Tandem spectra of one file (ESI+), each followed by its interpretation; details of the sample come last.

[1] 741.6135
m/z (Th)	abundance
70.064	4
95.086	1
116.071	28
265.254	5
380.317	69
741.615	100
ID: Fragments with one fitting formula: 116.071 C5H10NO2+, 70.064 C4H8N+. No confident formula. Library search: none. RT 21.7 min.

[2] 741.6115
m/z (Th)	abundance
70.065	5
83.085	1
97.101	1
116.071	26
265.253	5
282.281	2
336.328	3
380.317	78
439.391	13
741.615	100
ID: Fragments with one fitting formula: 116.071 C5H10NO2+, 70.065 C4H8N+. No confident formula. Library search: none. RT 21.8 min.

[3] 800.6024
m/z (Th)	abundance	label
104.107	81	C5H14NO+
132.102	27	C6H14NO2+
798.628	5
800.604	100	precursor
ID: Ion formula probably C48H82NO8+. RT 22.0 min.

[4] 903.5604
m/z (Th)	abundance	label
503.246	9	C34H33NO3+•
521.255	5
538.259	24	C34H36NO5+
565.246	20	C33H33N4O5+
581.276	6	C34H37N4O5+
607.256	8	C35H35N4O6+
625.267	26	C35H37N4O7+
903.566	100	precursor
ID: [M+H]+ of C55H74N4O7; a weak lead is C=Cc1c(C)c2cc3nc(c4c5nc(cc6[nH]c(cc1[nH]2)c(C)c6CC)C(C)=C5C(=O)OC4(O)C(=O)OC)C(CCC(=O)OCC=C(C)CCCC(C)CCCC(C)CCCC(C)C)C3C or something close to it. Class: Tetrapyrroles and derivatives. RT 22.2 min.
Chance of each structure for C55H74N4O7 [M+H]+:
- C=Cc1c(C)c2cc3nc(c4c5nc(cc6[nH]c(cc1[nH]2)c(C)c6CC)C(C)=C5C(=O)OC4(O)C(=O)OC)C(CCC(=O)OCC=C(C)CCCC(C)CCCC(C)CCCC(C)C)C3C, p=0.63
- something else, p=0.37

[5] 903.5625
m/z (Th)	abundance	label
503.247	10	C25H35N4O7+
521.257	6	C34H35NO4+•
538.259	27	C34H36NO5+
565.246	23	C35H35NO6+•
607.258	9
625.267	29	C35H37N4O7+
885.551	4	C55H73N4O6+
903.564	100	precursor
ID: [M+H]+ of C55H74N4O7; a weak lead is C=Cc1c(C)c2cc3nc(c4c5nc(cc6[nH]c(cc1[nH]2)c(C)c6CC)C(C)=C5C(=O)OC4(O)C(=O)OC)C(CCC(=O)OCC=C(C)CCCC(C)CCCC(C)CCCC(C)C)C3C or something close to it. Class: Tetrapyrroles and derivatives. RT 22.3 min.
Chance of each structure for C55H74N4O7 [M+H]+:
- C=Cc1c(C)c2cc3nc(c4c5nc(cc6[nH]c(cc1[nH]2)c(C)c6CC)C(C)=C5C(=O)OC4(O)C(=O)OC)C(CCC(=O)OCC=C(C)CCCC(C)CCCC(C)CCCC(C)C)C3C, p=0.63
- something else, p=0.37

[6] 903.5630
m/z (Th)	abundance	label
503.247	11	C25H35N4O7+
521.258	6	C34H35NO4+•
538.260	28
565.247	24	C35H35NO6+•
581.280	5
607.256	9	C35H35N4O6+
625.268	28
903.564	100	precursor
ID: Ion formula probably C55H75N4O7+. Class: Tetrapyrroles and derivatives. RT 22.3 min.

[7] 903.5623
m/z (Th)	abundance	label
503.247	9	C25H35N4O7+
538.260	21	C37H34N2O2+•
565.247	19	C35H35NO6+•
591.262	6	C37H37NO6+•
607.257	8	C37H37NO7+•
625.268	24
885.553	5	C55H73N4O6+
903.565	100	precursor
ID: Ion formula probably C55H75N4O7+. RT 22.5 min.

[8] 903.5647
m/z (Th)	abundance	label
503.246	8	C34H33NO3+•
521.256	6
538.260	20
565.246	17	C35H35NO6+•
591.263	4	C37H37NO6+•
607.259	8
625.270	22
885.553	4	C55H73N4O6+
903.565	100	precursor
ID: Ion formula probably C55H75N4O7+. Class: Tetrapyrroles and derivatives. RT 22.5 min.

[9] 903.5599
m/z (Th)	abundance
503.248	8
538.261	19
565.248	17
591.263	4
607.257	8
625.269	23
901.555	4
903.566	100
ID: Ion formula probably C55H75N4O7+. RT 22.6 min.

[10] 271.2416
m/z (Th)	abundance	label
81.069	33	C6H9+
95.085	43	C7H11+
105.070	44	C8H9+
107.085	45	C8H11+
109.101	32	C8H13+
119.086	43	C9H11+
121.101	30
133.101	30
145.101	31
147.117	32
149.132	32	C11H17+
159.117	35
269.226	55
271.242	100	precursor
ID: Composition C20H31+; not identified further. RT 25.5 min.

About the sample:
Sample origin: Dictyota menstrualis
Acquired on: impact II
Preparation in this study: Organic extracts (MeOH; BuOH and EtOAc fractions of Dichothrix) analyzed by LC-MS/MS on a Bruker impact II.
Dataset: Sea Urchin Feeding studies
Accession: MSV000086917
